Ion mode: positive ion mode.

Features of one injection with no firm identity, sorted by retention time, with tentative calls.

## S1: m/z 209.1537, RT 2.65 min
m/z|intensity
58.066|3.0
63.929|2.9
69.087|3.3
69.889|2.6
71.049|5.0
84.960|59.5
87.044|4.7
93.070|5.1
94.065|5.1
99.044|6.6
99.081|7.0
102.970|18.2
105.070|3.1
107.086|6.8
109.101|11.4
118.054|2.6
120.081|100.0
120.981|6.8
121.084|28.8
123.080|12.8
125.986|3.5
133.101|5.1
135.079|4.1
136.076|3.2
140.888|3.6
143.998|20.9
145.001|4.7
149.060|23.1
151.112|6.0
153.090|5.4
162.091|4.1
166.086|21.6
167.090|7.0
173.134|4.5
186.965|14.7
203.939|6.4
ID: Small ions: 151.112 C10H15O+, 133.101 C10H13+, 123.080 C8H11O+, 109.101 C8H13+, 107.086 C8H11+, 99.081 C6H11O+, 99.044 C5H7O2+, 93.070 C7H9+, 71.049 C4H7O+.

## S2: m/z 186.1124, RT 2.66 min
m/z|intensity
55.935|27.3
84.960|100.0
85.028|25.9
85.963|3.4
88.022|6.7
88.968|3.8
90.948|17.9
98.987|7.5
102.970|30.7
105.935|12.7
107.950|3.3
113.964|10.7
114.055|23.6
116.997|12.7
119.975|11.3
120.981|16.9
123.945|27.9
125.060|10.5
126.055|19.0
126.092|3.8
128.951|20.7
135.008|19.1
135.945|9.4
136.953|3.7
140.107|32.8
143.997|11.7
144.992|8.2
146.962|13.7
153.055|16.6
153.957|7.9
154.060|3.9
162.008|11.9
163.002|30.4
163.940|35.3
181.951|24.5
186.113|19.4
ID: Ion formula C9H16NO3+; adduct and structure open. This scan alone may not settle the call. Much of the strong signal is not assigned to this ion.

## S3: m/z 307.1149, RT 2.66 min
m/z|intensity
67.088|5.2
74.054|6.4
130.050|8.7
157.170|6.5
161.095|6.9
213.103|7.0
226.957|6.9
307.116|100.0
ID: Tentative composition C14H20NaO6+. Another ion of the same compound would help confirm this.
